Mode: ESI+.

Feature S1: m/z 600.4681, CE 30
1. 415.2583 (23%)
2. 390.8719 (23%)
3. 192.1824 (22%)
4. 177.1134 (28%)
5. 133.0861 (97%) "C6H13O3+"
6. 89.0595 (100%) "C4H9O2+"
7. 86.0352 (21%)
Call: Tentatively Polidocanol, CCCCCCCCCCCCOCCOCCOCCOCCOCCOCCOCCOCCOCCO or a related isomer (C30H62O10, [M+NH4]+). This scan alone may not settle the call. Observed at 1261 s.
Candidates for C30H62O10 [M+NH4]+, with the chance of each: Polidocanol, CCCCCCCCCCCCOCCOCCOCCOCCOCCOCCOCCOCCOCCO (52%) | CCCCCCOCCOCCOCCOCCOCCOCCOCCOCCOCCOCCCCCC (12%) | CCCCCCCOCCOCCOCCOCCOCCOCCOCCOCCOCCOCCCCC (8%) | not listed (28%)

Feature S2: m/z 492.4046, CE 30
1. 483.3847 (5%)
2. 309.1435 (4%)
3. 102.1274 (100%) "C6H16N+"
4. 88.1124 (8%) "C5H14N+"
5. 81.9765 (4%)
Call: Best ion formula, uncertain: C30H54NO4+. Observed at 1259 s.

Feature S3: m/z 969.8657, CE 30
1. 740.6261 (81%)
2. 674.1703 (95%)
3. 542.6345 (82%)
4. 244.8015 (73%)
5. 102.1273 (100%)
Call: Best ion formula, uncertain: C62H114NO6+. What was isolated is the M+1 isotope of that ion. Observed at 1262 s.

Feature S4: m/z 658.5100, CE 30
1. 606.8665 (16%)
2. 177.1129 (27%)
3. 163.1960 (17%)
4. 133.0857 (100%) "C6H13O3+"
5. 89.0594 (80%) "C4H9O2+"
Call: Ion C33H72NO11+, likely [M+NH4]+ of C33H68O11; structure open. Likely class: Organooxygen compounds. Observed at 1263 s.
Candidates for C33H68O11 [M+NH4]+, with the chance of each: C13-Alcohol-10-ethoxylate, CCCCCCCCCCCCCOCCOCCOCCOCCOCCOCCOCCOCCOCCOCCO (18%) | not listed (82%)

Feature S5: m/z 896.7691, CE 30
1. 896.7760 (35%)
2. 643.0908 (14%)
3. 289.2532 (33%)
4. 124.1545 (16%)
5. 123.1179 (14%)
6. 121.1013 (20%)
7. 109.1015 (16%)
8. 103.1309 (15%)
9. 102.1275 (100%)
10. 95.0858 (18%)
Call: Best ion formula, uncertain: C55H103NNaO6+. This ion alone may not settle the call. Observed at 1257 s.

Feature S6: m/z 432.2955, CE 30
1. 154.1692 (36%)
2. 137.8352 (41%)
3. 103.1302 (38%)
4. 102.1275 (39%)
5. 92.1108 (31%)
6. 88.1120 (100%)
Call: Best ion formula, uncertain: C22H42NO7+. This scan alone may not settle the call. Much of the strong signal is not assigned to this ion. Observed at 1257 s.

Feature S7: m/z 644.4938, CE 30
1. 584.8763 (20%)
2. 397.8372 (24%)
3. 388.1916 (21%)
4. 177.1110 (27%) "C8H17O4+"
5. 133.0859 (99%) "C6H13O3+"
6. 89.0595 (100%) "C4H9O2+"
Call: Ion C32H70NO11+, likely [M+NH4]+ of C32H66O11; structure open. Likely class: Organooxygen compounds. Observed at 1261 s.
Candidates for C32H66O11 [M+NH4]+, with the chance of each: CCCCCCCCCCCCOCCOCCOCCOCCOCCOCCOCCOCCOCCOCCO (37%) | CC(C)CC(C)CC(CC(C)C)OCCOCCOCCOCCOCCOCCOCCOCCOCCOCCO (6%) | CCCCCCCCCCC(C)OCCOCCOCCOCCOCCOCCOCCOCCOCCOCCO (in silico) (4%) | not listed (53%)

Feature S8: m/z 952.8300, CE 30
1. 653.5499 (62%) "C43H73O4+"
2. 639.5336 (57%) "C42H71O4+"
3. 633.5761 (100%)
4. 632.5666 (97%)
5. 631.5688 (99%) "C44H73NO+•"
6. 201.1639 (52%) "C15H21+"
7. 149.1329 (48%) "C11H17+"
8. 135.1171 (54%) "C10H15+"
9. 109.1014 (66%) "C8H13+"
10. 107.0855 (52%) "C8H11+"
Call: Ion formula C61H110NO6+; adduct and structure open. Observed at 1262 s.

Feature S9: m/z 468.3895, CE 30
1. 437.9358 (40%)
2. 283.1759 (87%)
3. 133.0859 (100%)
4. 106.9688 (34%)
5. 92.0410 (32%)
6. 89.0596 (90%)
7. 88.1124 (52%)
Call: Best ion formula, uncertain: C24H54NO7+. Likely class: Organooxygen compounds. Observed at 1257 s.

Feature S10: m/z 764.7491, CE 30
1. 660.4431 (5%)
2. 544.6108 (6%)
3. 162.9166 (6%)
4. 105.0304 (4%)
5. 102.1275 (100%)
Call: Best ion formula, uncertain: C49H98NO4+. This scan alone may not settle the call. The spectrum may be mixed. Observed at 1257 s.

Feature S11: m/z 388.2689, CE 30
1. 102.1276 (67%) "C6H16N+"
2. 88.1121 (100%) "C5H14N+"
3. 83.0805 (61%)
4. 61.9645 (54%)
Call: Best ion formula, uncertain: C20H38NO6+. This ion alone may not settle the call. Observed at 1260 s.

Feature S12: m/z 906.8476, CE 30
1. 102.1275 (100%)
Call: Ion formula C57H112NO6+; adduct and structure open. This scan alone may not settle the call. Observed at 1258 s.

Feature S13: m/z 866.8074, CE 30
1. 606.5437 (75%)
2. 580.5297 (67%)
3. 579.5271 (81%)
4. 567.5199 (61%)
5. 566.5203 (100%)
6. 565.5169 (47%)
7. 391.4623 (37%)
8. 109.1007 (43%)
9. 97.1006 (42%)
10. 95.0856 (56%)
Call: Best ion formula, uncertain: C54H106NO6+. Likely class: Glycerolipids. What was isolated is the M+2 isotope of that ion. Observed at 1262 s.

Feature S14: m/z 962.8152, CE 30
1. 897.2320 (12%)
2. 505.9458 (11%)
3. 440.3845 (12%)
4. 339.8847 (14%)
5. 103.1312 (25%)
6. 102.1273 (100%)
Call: Best ion formula, uncertain: C62H108NO6+. This scan alone may not settle the call. Observed at 1262 s.

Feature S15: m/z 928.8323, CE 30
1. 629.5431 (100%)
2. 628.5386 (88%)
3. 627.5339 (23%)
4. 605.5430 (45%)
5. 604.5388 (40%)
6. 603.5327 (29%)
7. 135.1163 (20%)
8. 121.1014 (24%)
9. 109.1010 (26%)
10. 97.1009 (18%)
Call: Ion formula C59H110NO6+; adduct and structure open. Observed at 1258 s.

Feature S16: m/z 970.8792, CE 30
1. 924.4595 (14%)
2. 852.1658 (13%)
3. 797.5384 (13%)
4. 483.3546 (13%) "C27H49NO6+•"
5. 112.9831 (12%)
6. 102.1276 (100%)
Call: Best ion formula, uncertain: C62H116NO6+. Observed at 1261 s.

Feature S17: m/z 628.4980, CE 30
1. 256.0728 (18%)
2. 154.9331 (17%)
3. 150.9194 (17%)
4. 133.0859 (100%) "C6H13O3+"
5. 89.0595 (67%) "C4H9O2+"
Call: Ion C32H70NO10+, likely [M+NH4]+ of C32H66O10; structure open. This scan alone may not settle the call. Observed at 1262 s.
Candidates for C32H66O10 [M+NH4]+, with the chance of each: CCCCCCCCCCCCCCOCCOCCOCCOCCOCCOCCOCCOCCOCCO (24%) | CCCCCCCOCCOCCOCCOCCOCCOCCOCCOCCOCCOCCCCCCC (3%) | not listed (73%)

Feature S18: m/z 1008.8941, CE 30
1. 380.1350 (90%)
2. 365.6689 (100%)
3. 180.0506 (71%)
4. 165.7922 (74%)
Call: Best ion formula, uncertain: C65H118NO6+. This scan alone may not settle the call. Much of the strong signal is not assigned to this ion. Observed at 1258 s.

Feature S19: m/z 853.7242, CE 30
1. 853.7259 (100%) "C53H98NaO6+ (precursor)"
2. 611.5001 (7%) "C38H68NaO4+"
3. 571.4590 (7%)
4. 563.4990 (7%) "C34H68NaO4+"
5. 94.8591 (6%)
Call: Best ion formula, uncertain: C53H98NaO6+. This scan alone may not settle the call. Observed at 1258 s.

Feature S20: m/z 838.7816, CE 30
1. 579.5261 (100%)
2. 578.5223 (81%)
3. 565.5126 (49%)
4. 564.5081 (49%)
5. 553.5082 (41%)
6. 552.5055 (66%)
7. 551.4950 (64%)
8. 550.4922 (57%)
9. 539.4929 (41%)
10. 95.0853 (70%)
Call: Low-mass fragments fit 95.0853 C7H11+. Observed at 1257 s.

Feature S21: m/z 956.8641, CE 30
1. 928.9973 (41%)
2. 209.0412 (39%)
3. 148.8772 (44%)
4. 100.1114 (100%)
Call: Ion formula C61H114NO6+; adduct and structure open. Much of the strong signal is not assigned to this ion. Observed at 1261 s.

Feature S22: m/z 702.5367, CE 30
1. 686.3677 (21%)
2. 409.7590 (20%)
3. 277.9933 (21%)
4. 133.0857 (100%) "C6H13O3+"
5. 89.0596 (96%) "C4H9O2+"
Call: Best ion formula, uncertain: C35H76NO12+. This scan alone may not settle the call. Observed at 1257 s.

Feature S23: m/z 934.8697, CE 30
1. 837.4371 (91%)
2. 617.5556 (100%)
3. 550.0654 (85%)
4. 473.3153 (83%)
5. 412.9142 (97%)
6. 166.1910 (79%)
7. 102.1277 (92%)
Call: Best ion formula, uncertain: C59H114NO6+. What was isolated is the M+2 isotope of that ion. Observed at 1260 s.

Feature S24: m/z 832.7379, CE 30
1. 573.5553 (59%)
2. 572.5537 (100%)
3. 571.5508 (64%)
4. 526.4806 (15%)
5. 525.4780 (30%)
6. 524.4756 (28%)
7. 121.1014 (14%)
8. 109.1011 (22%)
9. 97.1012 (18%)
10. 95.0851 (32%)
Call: Ion formula C52H98NO6+; adduct and structure open. The spectrum may be mixed. Observed at 1257 s.

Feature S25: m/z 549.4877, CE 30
1. 549.4861 (100%) "C35H65O4+ (precursor)"
2. 398.7639 (35%)
3. 121.0993 (28%)
4. 111.1168 (34%) "C8H15+"
5. 69.0695 (43%) "C5H9+"
Call: Best ion formula, uncertain: C35H65O4+. Observed at 1262 s.

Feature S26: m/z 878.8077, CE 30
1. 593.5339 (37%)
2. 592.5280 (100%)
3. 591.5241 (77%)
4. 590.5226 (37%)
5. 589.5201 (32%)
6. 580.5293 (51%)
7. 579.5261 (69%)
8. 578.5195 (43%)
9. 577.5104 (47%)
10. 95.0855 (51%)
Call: Best ion formula, uncertain: C55H106NO6+. What was isolated is the M+2 isotope of that ion. Observed at 1258 s.

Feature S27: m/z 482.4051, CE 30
1. 283.1748 (58%) "C12H27O7+"
2. 177.1129 (29%)
3. 133.0858 (100%)
4. 89.0595 (97%)
5. 84.8688 (16%)
Call: Tentatively CCCCCCCCCCCCCOCCOCCOCCOCCOCCOCCO or a related isomer (C25H52O7, [M+NH4]+). Observed at 1257 s.
Candidates for C25H52O7 [M+NH4]+, with the chance of each: CCCCCCCCCCCCCOCCOCCOCCOCCOCCOCCO (32%) | not listed (68%)

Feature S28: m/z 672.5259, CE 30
1. 544.4753 (32%)
2. 478.7942 (30%)
3. 233.7731 (31%)
4. 133.0860 (100%) "C6H13O3+"
5. 89.0597 (98%) "C4H9O2+"
Call: Ion C34H74NO11+, likely [M+NH4]+ of C34H70O11; structure open. Observed at 1257 s.
Candidates for C34H70O11 [M+NH4]+, with the chance of each: CCCCCCCCCCCCCCOCCOCCOCCOCCOCCOCCOCCOCCOCCOCCO (26%) | CCCCCCCCOCCOCCOCCOCCOCCOCCOCCOCCOCCOCCOCCCCCC (3%) | not listed (71%)

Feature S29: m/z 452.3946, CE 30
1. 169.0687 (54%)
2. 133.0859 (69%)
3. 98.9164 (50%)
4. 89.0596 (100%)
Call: Best ion formula, uncertain: C24H54NO6+. This scan alone may not settle the call. Observed at 1259 s.
Candidates for C24H50O6 [M+NH4]+, with the chance of each: CCCCCCCCCCCCCCOCCOCCOCCOCCOCCO (17%) | not listed (83%)

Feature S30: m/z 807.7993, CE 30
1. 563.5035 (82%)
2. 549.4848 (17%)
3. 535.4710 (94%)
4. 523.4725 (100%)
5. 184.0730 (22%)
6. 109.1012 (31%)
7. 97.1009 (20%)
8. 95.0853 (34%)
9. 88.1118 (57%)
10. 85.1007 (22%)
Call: Low-mass fragments fit 109.1012 C8H13+, 97.1009 C7H13+, 95.0853 C7H11+, 88.1118 C5H14N+, 85.1007 C6H13+. Observed at 1257 s.

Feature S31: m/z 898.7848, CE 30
1. 579.5367 (100%) "C40H69NO+•"
2. 335.3146 (48%)
3. 320.0941 (41%)
4. 209.1237 (41%)
5. 158.8891 (40%)
6. 109.1017 (49%) "C8H13+"
7. 95.0850 (45%) "C7H11+"
Call: Ion formula C57H104NO6+; adduct and structure open. This scan alone may not settle the call. Observed at 1263 s.

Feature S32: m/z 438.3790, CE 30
1. 277.8217 (44%)
2. 239.1491 (84%) "C10H23O6+"
3. 133.0861 (100%)
4. 89.0598 (62%)
5. 64.0023 (34%)
6. 55.9443 (35%)
Call: Ion C23H52NO6+, likely [M+NH4]+ of C23H48O6; structure open. Observed at 1259 s.
Candidates for C23H48O6 [M+NH4]+, with the chance of each: 2-[2-[2-[2-(2-tridecoxyethoxy)ethoxy]ethoxy]ethoxy]ethanol, CCCCCCCCCCCCCOCCOCCOCCOCCOCCO (15%) | CCCCCCCCCCCC(C)OCCOCCOCCOCCOCCO (in silico) (5%) | not listed (80%)

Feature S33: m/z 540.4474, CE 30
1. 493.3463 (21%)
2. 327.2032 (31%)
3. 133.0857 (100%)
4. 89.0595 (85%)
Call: Tentatively CCCCCCCCCCCCCCOCCOCCOCCOCCOCCOCCOCCO or a related isomer (C28H58O8, [M+NH4]+). Likely class: Organooxygen compounds. Observed at 1261 s.
Candidates for C28H58O8 [M+NH4]+, with the chance of each: CCCCCCCCCCCCCCOCCOCCOCCOCCOCCOCCOCCO (59%) | not listed (41%)

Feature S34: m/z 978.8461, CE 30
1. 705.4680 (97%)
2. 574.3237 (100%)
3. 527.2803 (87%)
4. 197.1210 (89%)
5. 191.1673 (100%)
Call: Best ion formula, uncertain: C63H112NO6+. This scan alone may not settle the call. Much of the strong signal is not assigned to this ion. Observed at 1261 s.

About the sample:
Organism: Caenorhabditis elegans
Acquired on: Thermo Orbitrap ID-X Tribrid
Study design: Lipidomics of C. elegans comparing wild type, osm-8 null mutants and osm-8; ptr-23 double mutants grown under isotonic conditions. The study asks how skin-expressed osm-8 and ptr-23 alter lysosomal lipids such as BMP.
Material: whole worms (day 1 adults)
Genotype: wild type
Method: positive mode lipidomics, C18
Medium: NGM plates with OP50, 51 mM NaCl
Time: day 1 adult
Project: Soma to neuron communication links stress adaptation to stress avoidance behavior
